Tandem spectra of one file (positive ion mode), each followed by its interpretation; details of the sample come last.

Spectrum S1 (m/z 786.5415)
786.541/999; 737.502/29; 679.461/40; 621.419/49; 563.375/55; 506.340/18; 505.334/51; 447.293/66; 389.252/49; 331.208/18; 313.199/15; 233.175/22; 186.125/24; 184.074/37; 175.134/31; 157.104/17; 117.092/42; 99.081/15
Probably PC O-36:6, C44H78NO7P, as [M+Na]+. This ion alone may not settle the call. Confidence 0.71. RT 9.7 min.
Annotated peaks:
m/z 786.541 precursor
m/z 233.175 C12H25O4+
m/z 186.125 C11H17NNa+
m/z 175.134 C9H19O3+
m/z 117.092 C6H13O2+
m/z 99.081 C6H11O+

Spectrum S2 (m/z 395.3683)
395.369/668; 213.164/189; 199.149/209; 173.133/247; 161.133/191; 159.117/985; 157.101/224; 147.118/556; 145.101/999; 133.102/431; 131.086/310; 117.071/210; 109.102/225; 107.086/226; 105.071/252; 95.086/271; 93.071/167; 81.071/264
C29H47+; most likely C29H50O2 as [M+H-2H2O]+. No structure assigned. Class: Steroids and steroid derivatives. Confidence 0.90. RT 9.3 min.
Annotated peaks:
m/z 395.369 precursor
m/z 213.164 C16H21+ (C13H26 lost)
m/z 199.149 C15H19+ (C14H28 lost)
m/z 173.133 C13H17+
m/z 161.133 C12H17+
m/z 159.117 C12H15+
m/z 157.101 C12H13+
m/z 147.118 C11H15+
m/z 145.101 C11H13+
m/z 133.102 C10H13+
m/z 131.086 C10H11+
m/z 117.071 C9H9+
m/z 109.102 C8H13+
m/z 107.086 C8H11+
m/z 105.071 C8H9+
m/z 95.086 C7H11+
m/z 93.071 C7H9+
m/z 81.071 C6H9+

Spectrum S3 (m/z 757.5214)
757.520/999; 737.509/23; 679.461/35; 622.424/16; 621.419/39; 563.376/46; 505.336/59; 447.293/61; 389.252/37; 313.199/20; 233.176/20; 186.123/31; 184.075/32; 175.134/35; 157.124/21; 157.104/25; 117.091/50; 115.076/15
Tentative composition C42H75N2NaO6P+. This ion alone may not settle the call. Confidence 0.82. RT 9.4 min.
Annotated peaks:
m/z 757.520 precursor
m/z 389.252 C27H33O2+
m/z 175.134 C9H19O3+
m/z 157.124 C9H17O2+
m/z 117.091 C6H13O2+
m/z 115.076 C6H11O2+

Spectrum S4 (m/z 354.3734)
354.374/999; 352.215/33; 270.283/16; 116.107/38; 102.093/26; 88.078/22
[M+H]+ of C23H47NO; a weak lead is N-hexylheptadecanamide, CCCCCCCCCCCCCCCCC(=O)NCCCCCC or something close to it. Confidence 0.51. RT 10.1 min.
Structure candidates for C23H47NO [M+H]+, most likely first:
N-hexylheptadecanamide, CCCCCCCCCCCCCCCCC(=O)NCCCCCC 0.42
N-octadecylpentanamide, CCCCCCCCCCCCCCCCCCNC(=O)CCCC 0.08
other 0.50
Annotated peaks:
m/z 354.374 precursor
m/z 270.283 C17H36NO+ (C6H12 lost)
m/z 116.107 C6H14NO+
m/z 102.093 C5H12NO+
m/z 88.078 C4H10NO+

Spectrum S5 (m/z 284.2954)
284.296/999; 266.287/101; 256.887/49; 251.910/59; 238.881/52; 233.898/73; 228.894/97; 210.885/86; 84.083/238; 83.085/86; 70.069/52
C18H38NO+; most likely C18H37NO as [M+H]+. No structure assigned. RT 9.3 min.

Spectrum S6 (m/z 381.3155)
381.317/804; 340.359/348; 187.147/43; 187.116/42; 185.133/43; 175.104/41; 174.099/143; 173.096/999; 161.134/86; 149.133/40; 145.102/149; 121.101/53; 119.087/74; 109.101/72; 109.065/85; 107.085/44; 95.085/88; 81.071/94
Tentative composition C27H41O+. Class: Steroids and steroid derivatives. Confidence 0.89. RT 9.8 min.
Structure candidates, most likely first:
CC(C)CCCC(C)C1CCC2C3=CC=C4CC(=O)C=CC4(C)C3CCC21C as [M+H]+ 0.19
CC(C)CCCC(C)C1CCC2C3C=CC4=CC(=O)C(O)CC4(C)C3CCC12C as [M+H-H2O]+ 0.08
CC(C)CCCC(C)C1CCC2C3CC(=O)C4=CC(O)C(O)CC4(C)C3CCC12C as [M+H-2H2O]+ 0.08
CC(C)CCCC(C)C1CCC2C3C(=O)C=C4CC(O)(O)CCC4(C)C3CCC12C as [M+H-2H2O]+ 0.06
other 0.59
Annotated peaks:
m/z 381.317 precursor
m/z 187.147 C14H19+ (C13H22O lost)
m/z 185.133 C14H17+ (C13H24O lost)
m/z 173.096 C12H13O+
m/z 161.134 C12H17+
m/z 149.133 C11H17+
m/z 145.102 C11H13+
m/z 121.101 C9H13+
m/z 119.087 C9H11+
m/z 109.101 C8H13+
m/z 109.065 C7H9O+
m/z 107.085 C8H11+
m/z 95.085 C7H11+
m/z 81.071 C6H9+

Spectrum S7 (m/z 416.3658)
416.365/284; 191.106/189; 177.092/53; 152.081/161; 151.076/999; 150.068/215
Tentative formulas, best first: C26H46N3O+, score 0.42. RT 10.3 min.

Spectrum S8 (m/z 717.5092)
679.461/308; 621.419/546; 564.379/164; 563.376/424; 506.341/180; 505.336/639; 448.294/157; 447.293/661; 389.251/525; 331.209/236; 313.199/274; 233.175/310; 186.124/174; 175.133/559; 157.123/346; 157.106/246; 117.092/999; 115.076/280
No annotation. RT 9.2 min.

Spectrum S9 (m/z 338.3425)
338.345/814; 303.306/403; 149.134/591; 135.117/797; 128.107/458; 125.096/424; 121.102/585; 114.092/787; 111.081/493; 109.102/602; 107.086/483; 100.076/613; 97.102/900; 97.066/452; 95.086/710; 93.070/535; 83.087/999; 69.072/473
C22H44NO+; most likely C22H43NO as [M+H]+. No structure assigned. Class: Fatty Acyls. Confidence 0.96. RT 9.2 min.
Annotated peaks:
m/z 338.345 precursor
m/z 303.306 C22H39+ (H2O + NH3 lost)
m/z 149.134 C11H17+ (C11H27NO lost)
m/z 135.117 C10H15+
m/z 128.107 C7H14NO+
m/z 125.096 C8H13O+
m/z 121.102 C9H13+
m/z 114.092 C6H12NO+
m/z 111.081 C7H11O+
m/z 109.102 C8H13+
m/z 107.086 C8H11+
m/z 100.076 C5H10NO+
m/z 97.102 C7H13+
m/z 97.066 C6H9O+
m/z 95.086 C7H11+
m/z 93.070 C7H9+
m/z 83.087 C6H11+
m/z 69.072 C5H9+

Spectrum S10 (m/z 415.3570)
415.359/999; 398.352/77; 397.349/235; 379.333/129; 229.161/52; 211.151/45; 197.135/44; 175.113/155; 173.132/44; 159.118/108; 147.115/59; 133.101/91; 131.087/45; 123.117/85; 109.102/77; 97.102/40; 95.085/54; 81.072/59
C28H47O2+; most likely C28H46O2 as [M+H]+. No structure assigned. Class: Steroids and steroid derivatives. Confidence 0.81. RT 9.2 min.
Structure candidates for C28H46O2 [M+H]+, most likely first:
CC(C)C(C)CCC(C)C1CCC2C3C(C=O)=C4CC(O)CCC4(C)C3CCC12C 0.17
7-Ketocampesterol, CC(C)C(C)CCC(C)C1CCC2C3C(=O)C=C4CC(O)CCC4(C)C3CCC12C 0.12
CCC(CCCC1CCC2C3C(=O)C=C4CC(O)CCC4(C)C3CCC12C)C(C)C 0.03
other 0.68
Annotated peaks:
m/z 415.359 precursor
m/z 397.349 C28H45O+ (H2O lost)
m/z 229.161 C16H21O+ (C12H26O lost)
m/z 211.151 C16H19+
m/z 197.135 C15H17+
m/z 175.113 C12H15O+
m/z 173.132 C13H17+
m/z 159.118 C12H15+
m/z 133.101 C10H13+
m/z 131.087 C10H11+
m/z 123.117 C9H15+
m/z 109.102 C8H13+
m/z 97.102 C7H13+
m/z 95.085 C7H11+
m/z 81.072 C6H9+

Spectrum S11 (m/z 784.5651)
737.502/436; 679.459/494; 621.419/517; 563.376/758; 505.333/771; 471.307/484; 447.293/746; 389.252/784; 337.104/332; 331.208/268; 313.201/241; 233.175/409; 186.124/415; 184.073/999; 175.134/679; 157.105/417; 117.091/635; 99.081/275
[M]+ of C44H83NO6PS; a weak lead is arachidonoyl monothiophosphatidylcholine, CCCCCC=CCC=CCC=CCC=CCCCC(=O)SC(COCCCCCCCCCCCCCCCC)COP(=O)(O)OCC[N+](C)(C)C or something close to it. A better scan would help confirm this. Confidence 0.50. RT 9.6 min.
Structure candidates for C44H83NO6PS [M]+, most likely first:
arachidonoyl monothiophosphatidylcholine, CCCCCC=CCC=CCC=CCC=CCCCC(=O)SC(COCCCCCCCCCCCCCCCC)COP(=O)(O)OCC[N+](C)(C)C 0.22
other 0.78
Annotated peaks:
m/z 471.307 C26H48O3PS+
m/z 184.073 C5H15NO4P+
m/z 175.134 C9H19O3+
m/z 157.105 C9H17S+
m/z 117.091 C6H13O2+
m/z 99.081 C6H11O+

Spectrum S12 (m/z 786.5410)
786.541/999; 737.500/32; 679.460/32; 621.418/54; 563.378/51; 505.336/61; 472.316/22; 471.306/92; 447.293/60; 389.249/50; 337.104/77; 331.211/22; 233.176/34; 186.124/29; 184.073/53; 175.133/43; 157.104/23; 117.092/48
Probably PC O-36:6, C44H78NO7P, as [M+Na]+. This ion alone may not settle the call. Confidence 0.76. RT 9.6 min.
Annotated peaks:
m/z 786.541 precursor
m/z 233.176 C12H25O4+
m/z 175.133 C9H19O3+
m/z 117.092 C6H13O2+

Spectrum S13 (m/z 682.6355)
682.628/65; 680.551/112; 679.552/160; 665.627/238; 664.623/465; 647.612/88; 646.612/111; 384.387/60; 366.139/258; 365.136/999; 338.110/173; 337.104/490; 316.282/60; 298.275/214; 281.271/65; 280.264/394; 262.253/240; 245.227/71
The ion is C42H84NO5+. RT 10.4 min.

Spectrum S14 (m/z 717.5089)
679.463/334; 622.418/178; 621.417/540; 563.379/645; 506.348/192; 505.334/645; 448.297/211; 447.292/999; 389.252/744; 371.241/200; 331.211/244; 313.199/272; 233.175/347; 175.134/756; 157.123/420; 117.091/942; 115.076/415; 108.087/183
Not annotated. RT 9.3 min.

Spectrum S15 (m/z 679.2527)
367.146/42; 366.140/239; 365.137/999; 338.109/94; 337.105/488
Tentative formulas, best first: C40H39O10+, score 0.11. RT 9.9 min.

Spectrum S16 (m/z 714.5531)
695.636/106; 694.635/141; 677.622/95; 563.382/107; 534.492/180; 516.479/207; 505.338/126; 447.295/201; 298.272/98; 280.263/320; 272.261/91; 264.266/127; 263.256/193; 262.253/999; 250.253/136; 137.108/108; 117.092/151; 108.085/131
Probably HexCer 34:2;O3, C40H75NO9, as [M+H]+. Confidence 0.74. RT 9.5 min.
Annotated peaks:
m/z 534.492 C34H64NO3+ (C6H12O6 lost)
m/z 516.479 C34H62NO2+ (C6H14O7 lost)
m/z 505.338 C26H49O9+
m/z 447.295 C23H43O8+
m/z 280.263 C18H34NO+
m/z 272.261 C16H34NO2+
m/z 262.253 C18H32N+
m/z 250.253 C17H32N+
m/z 117.092 C6H13O2+

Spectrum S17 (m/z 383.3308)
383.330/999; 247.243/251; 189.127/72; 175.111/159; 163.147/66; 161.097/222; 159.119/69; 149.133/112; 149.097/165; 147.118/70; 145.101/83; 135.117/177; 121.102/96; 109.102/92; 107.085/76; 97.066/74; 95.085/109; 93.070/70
[M+H]+ of C27H42O; best candidate, uncertain: CC(C)CCCC(C)C1CCC2C3=CC=C4CC(=O)CCC4(C)C3CCC21C. Class: Steroids and steroid derivatives. Confidence 0.64. RT 10.1 min.
Structure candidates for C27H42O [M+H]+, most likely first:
CC(C)CCCC(C)C1CCC2C3=CC=C4CC(=O)CCC4(C)C3CCC21C 0.64
3,5-cholestadien-7-one, CC(C)CCCC(C)C1CCC2C3C(=O)C=C4C=CCCC4(C)C3CCC12C 0.10
other 0.26
Annotated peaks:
m/z 383.330 precursor
m/z 247.243 C18H31+ (C9H12O lost)
m/z 189.127 C13H17O+ (C14H26 lost)
m/z 161.097 C11H13O+
m/z 159.119 C12H15+
m/z 149.133 C11H17+
m/z 149.097 C10H13O+
m/z 147.118 C11H15+
m/z 145.101 C11H13+
m/z 135.117 C10H15+
m/z 121.102 C9H13+
m/z 109.102 C8H13+
m/z 107.085 C8H11+
m/z 97.066 C6H9O+
m/z 95.085 C7H11+
m/z 93.070 C7H9+

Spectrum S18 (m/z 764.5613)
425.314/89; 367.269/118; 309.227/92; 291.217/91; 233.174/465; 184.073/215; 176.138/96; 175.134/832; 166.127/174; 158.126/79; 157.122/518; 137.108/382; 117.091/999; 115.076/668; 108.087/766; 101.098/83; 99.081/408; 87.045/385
Probably PC O-36:6, C44H78NO7P, as [M+H]+. A better scan would help confirm this. Confidence 0.73. RT 9.7 min.
Annotated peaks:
m/z 233.174 C12H25O4+
m/z 184.073 C5H15NO4P+
m/z 175.134 C9H19O3+
m/z 157.122 C9H17O2+
m/z 117.091 C6H13O2+
m/z 115.076 C6H11O2+
m/z 101.098 C6H13O+
m/z 99.081 C6H11O+
m/z 87.045 C4H7O2+

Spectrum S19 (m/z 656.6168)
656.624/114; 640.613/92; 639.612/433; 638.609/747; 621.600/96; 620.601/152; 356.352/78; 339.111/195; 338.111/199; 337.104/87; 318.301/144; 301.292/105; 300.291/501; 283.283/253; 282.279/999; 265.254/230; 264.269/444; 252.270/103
Tentatively the lipid Cer 40:0;O4 (C40H81NO5, [M+H]+). Confidence 0.53. RT 9.4 min.
Annotated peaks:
m/z 656.624 precursor
m/z 638.609 C40H80NO4+ (H2O lost)
m/z 620.601 C40H78NO3+ (2 H2O lost)
m/z 356.352 C22H46NO2+
m/z 318.301 C18H40NO3+
m/z 300.291 C18H38NO2+
m/z 282.279 C18H36NO+
m/z 265.254 C18H33O+
m/z 264.269 C18H34N+
m/z 252.270 C17H34N+

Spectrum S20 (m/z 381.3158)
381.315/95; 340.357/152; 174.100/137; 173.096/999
Tentative composition C27H41O+. Class: Steroids and steroid derivatives. A better scan would help confirm this. Confidence 0.87. RT 9.8 min.
Structure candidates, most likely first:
CC(C)CCCC(C)C1CCC2C3=CC=C4CC(=O)C=CC4(C)C3CCC21C as [M+H]+ 0.15
CC(C)CCCC(C)C1CCC2C3C=CC4=CC(=O)C(O)CC4(C)C3CCC12C as [M+H-H2O]+ 0.07
CC(C)CCCC(C)C1CCC2C3CC(=O)C4=CC(O)C(O)CC4(C)C3CCC12C as [M+H-2H2O]+ 0.06
CC(C)CCCC(C)C1CCC2C3C(=O)C=C4CC(O)(O)CCC4(C)C3CCC12C as [M+H-2H2O]+ 0.05
other 0.67
Annotated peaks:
m/z 381.315 precursor
m/z 173.096 C12H13O+

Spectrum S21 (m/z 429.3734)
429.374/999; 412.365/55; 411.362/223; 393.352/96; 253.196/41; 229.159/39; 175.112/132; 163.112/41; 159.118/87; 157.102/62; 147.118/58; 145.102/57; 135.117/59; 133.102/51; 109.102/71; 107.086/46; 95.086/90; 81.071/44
[M+H]+ of C29H48O2; a weak lead is CCC(CCC(C)C1CCC2C3C(=O)C=C4CC(O)CCC4(C)C3CCC12C)C(C)C or something close to it. Class: Steroids and steroid derivatives. Confidence 0.51. RT 9.4 min.
Structure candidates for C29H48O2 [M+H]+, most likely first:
CCC(CCC(C)C1CCC2C3C(=O)C=C4CC(O)CCC4(C)C3CCC12C)C(C)C 0.24
6alpha-hydroxystigmast-4-en-3-one, CCC(CCC(C)C1CCC2C3CC(O)C4=CC(=O)CCC4(C)C3CCC12C)C(C)C 0.10
CCC(CCC(C)C1CCC2C3C(C=O)=C4CC(O)CCC4(C)C3CCC12C)C(C)C 0.05
other 0.61
Annotated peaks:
m/z 429.374 precursor
m/z 411.362 C29H47O+ (H2O lost)
m/z 393.352 C29H45+ (2 H2O lost)
m/z 229.159 C16H21O+
m/z 175.112 C12H15O+
m/z 163.112 C11H15O+
m/z 159.118 C12H15+
m/z 157.102 C12H13+
m/z 147.118 C11H15+
m/z 145.102 C11H13+
m/z 135.117 C10H15+
m/z 133.102 C10H13+
m/z 109.102 C8H13+
m/z 107.086 C8H11+
m/z 95.086 C7H11+
m/z 81.071 C6H9+

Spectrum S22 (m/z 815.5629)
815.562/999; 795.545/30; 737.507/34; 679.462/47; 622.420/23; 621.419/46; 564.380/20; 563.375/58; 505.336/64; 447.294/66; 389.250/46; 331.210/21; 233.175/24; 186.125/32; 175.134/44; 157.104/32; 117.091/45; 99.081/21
Tentative composition C46H81NaO8P+. This ion alone may not settle the call. Confidence 0.79. RT 9.8 min.
Annotated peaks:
m/z 815.562 precursor
m/z 737.507 C40H75NaO8P+ (C6H6 lost)
m/z 233.175 C12H25O4+
m/z 175.134 C9H19O3+
m/z 117.091 C6H13O2+
m/z 99.081 C6H11O+

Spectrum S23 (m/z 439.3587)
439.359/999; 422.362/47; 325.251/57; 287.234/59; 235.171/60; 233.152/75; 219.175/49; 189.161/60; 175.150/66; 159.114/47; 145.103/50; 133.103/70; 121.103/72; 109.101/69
Tentative composition C30H47O2+. Confidence 0.79. RT 9.2 min.
Annotated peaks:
m/z 439.359 precursor
m/z 235.171 C15H23O2+
m/z 219.175 C15H23O+
m/z 175.150 C13H19+
m/z 145.103 C11H13+
m/z 133.103 C10H13+
m/z 121.103 C9H13+
m/z 109.101 C8H13+

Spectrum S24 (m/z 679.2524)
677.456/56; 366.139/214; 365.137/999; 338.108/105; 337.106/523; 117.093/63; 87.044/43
Tentative formulas, best first: C40H39O10+, score 0.19. Low-mass fragments fit 117.093 C6H13O2+. RT 9.1 min.

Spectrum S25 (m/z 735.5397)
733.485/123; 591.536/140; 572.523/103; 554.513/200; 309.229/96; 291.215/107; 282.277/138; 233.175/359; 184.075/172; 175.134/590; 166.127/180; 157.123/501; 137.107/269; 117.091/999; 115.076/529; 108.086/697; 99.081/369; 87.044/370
Tentative composition C42H76N2O6P+. A better scan would help confirm this. Confidence 0.74. RT 9.5 min.
Annotated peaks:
m/z 282.277 C18H36NO+
m/z 175.134 C9H19O3+
m/z 157.123 C9H17O2+
m/z 137.107 C8H13N2+
m/z 117.091 C6H13O2+
m/z 115.076 C6H11O2+
m/z 99.081 C6H11O+
m/z 87.044 C4H7O2+

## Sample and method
Organism: Homo sapiens
Instrument: maXis
Preparation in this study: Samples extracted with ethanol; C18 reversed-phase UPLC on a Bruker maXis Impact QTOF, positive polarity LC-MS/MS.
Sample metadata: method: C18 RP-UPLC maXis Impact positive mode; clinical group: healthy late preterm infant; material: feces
